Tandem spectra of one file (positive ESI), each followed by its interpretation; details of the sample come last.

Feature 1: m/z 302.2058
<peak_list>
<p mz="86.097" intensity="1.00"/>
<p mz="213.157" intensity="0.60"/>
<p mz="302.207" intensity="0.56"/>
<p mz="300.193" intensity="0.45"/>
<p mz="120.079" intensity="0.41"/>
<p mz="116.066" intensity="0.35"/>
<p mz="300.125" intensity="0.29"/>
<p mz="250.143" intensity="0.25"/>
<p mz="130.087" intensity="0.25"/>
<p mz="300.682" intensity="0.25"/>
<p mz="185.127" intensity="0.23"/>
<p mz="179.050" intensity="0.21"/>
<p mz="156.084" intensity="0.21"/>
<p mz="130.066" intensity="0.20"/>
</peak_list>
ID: Ion formula probably C14H28N3O4+. This scan alone may not settle the call. Retention time: 2.0 min.

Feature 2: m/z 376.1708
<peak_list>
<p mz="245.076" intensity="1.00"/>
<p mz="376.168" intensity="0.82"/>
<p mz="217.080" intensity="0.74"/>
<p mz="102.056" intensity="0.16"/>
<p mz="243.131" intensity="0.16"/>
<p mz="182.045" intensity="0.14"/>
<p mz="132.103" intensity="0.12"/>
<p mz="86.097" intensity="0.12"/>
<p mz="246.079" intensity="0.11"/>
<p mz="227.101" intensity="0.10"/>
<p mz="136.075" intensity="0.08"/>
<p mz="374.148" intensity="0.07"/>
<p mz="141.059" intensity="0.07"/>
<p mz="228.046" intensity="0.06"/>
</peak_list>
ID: Ion formula probably C15H26N3O8+. The call may need more than this one scan. (p = 0.53). Retention time: 2.0 min.

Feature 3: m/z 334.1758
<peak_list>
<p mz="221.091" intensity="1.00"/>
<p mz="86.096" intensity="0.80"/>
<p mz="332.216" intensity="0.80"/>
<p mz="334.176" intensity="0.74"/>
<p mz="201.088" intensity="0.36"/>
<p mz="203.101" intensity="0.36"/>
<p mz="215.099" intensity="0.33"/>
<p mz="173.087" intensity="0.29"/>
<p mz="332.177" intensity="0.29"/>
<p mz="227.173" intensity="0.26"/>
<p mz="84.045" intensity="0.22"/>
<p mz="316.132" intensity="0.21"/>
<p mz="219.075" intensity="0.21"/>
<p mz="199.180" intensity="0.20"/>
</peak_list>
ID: C17H24N3O4+; most likely C17H23N3O4 as [M+H]+. No structure assigned. This scan alone may not settle the call. (p = 0.75). Retention time: 2.0 min.

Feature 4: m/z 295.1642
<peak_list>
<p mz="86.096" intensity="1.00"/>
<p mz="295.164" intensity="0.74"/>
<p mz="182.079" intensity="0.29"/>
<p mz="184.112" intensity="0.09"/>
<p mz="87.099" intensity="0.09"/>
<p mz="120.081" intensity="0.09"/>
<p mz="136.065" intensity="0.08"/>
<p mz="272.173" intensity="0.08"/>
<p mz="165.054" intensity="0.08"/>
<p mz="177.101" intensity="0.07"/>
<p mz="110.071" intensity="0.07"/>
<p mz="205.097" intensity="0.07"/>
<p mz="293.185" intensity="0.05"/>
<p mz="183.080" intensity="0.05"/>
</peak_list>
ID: C15H23N2O4+; most likely C15H22N2O4 as [M+H]+. No structure assigned. Likely class: Carboxylic acids and derivatives. (p = 0.86). Retention time: 2.0 min.
Chance of each structure for C15H22N2O4 [M+H]+: H-Leu-Tyr-OH, CC(C)CC(N)C(=O)NC(Cc1ccc(O)cc1)C(=O)O (0.19); Ile-Tyr, CCC(C)C(N)C(=O)NC(Cc1ccc(O)cc1)C(=O)O (0.06); something else (0.75)

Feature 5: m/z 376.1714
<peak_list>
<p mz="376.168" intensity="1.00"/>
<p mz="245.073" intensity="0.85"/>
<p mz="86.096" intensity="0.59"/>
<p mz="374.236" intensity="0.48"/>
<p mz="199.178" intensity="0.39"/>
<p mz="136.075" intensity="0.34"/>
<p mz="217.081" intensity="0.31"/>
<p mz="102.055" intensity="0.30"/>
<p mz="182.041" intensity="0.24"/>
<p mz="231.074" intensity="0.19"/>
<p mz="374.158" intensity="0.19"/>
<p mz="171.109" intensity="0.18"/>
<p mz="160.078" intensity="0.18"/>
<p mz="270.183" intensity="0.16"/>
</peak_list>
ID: Ion formula probably C15H26N3O8+. The call may need more than this one scan. (p = 0.54). Retention time: 2.0 min.

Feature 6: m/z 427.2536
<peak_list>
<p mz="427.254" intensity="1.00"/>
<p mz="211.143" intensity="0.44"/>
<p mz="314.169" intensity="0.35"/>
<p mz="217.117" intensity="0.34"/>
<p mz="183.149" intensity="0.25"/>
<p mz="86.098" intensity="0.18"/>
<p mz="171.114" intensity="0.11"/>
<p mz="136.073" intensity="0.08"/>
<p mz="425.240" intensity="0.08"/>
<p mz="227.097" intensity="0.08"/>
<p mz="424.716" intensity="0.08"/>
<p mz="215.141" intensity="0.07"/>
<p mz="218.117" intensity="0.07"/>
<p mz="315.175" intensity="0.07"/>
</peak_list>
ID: Ion formula probably C20H35N4O6+. (p = 0.58). Retention time: 2.0 min.
Chance of each structure for C20H34N4O6 [M+H]+: CCC(C)C(N)C(=O)N1CCCC1C(=O)NC(C(=O)N1CCCC1C(=O)O)C(C)O (in silico) (0.05); CCC(C)C(N)C(=O)N1CCCC1C(=O)N1CCCC1C(=O)NC(C(=O)O)C(C)O (in silico) (0.03); CC(C)CC(N)C(=O)N1CCCC1C(=O)N1CCCC1C(=O)NC(C(=O)O)C(C)O (in silico) (0.03); something else (0.89)

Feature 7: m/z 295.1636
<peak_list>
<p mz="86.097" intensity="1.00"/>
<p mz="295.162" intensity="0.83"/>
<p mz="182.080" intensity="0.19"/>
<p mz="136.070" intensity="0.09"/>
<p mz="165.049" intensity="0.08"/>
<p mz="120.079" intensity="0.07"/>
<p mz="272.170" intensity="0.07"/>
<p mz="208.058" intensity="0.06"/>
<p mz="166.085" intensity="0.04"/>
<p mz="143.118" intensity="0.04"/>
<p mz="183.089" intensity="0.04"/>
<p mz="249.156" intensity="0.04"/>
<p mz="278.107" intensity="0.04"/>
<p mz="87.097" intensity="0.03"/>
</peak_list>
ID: Tentatively H-Leu-Tyr-OH, CC(C)CC(N)C(=O)NC(Cc1ccc(O)cc1)C(=O)O or a related isomer (C15H22N2O4, [M+H]+). Likely class: Carboxylic acids and derivatives. (p = 0.65). Retention time: 2.0 min.
Chance of each structure for C15H22N2O4 [M+H]+: H-Leu-Tyr-OH, CC(C)CC(N)C(=O)NC(Cc1ccc(O)cc1)C(=O)O (0.65); Ile-Tyr, CCC(C)C(N)C(=O)NC(Cc1ccc(O)cc1)C(=O)O (0.12); something else (0.23)

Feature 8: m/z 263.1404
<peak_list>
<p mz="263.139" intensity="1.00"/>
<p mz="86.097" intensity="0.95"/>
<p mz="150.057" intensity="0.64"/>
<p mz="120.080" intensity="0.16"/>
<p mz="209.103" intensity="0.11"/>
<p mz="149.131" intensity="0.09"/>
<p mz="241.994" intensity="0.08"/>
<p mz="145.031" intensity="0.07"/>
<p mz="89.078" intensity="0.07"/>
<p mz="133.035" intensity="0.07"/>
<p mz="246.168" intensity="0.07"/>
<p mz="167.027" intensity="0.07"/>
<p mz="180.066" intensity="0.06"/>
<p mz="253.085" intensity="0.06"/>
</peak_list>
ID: Ion formula probably C11H23N2O3S+. Likely class: Carboxylic acids and derivatives. (p = 0.61). Retention time: 2.0 min.
Chance of each structure for C11H22N2O3S [M+H]+: Leu-met, CSCCC(NC(=O)C(N)CC(C)C)C(=O)O (0.19); H-Ile-Met-OH, CCC(C)C(N)C(=O)NC(CCSC)C(=O)O (0.04); CCCCC(N)C(=O)NC(CCSC)C(=O)O (0.03); something else (0.74)

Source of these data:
Species: Mus musculus
MS platform: maXis
Preparation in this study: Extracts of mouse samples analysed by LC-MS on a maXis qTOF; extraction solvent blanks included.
Genotype: wild type
Model: MUP-uPA
Title: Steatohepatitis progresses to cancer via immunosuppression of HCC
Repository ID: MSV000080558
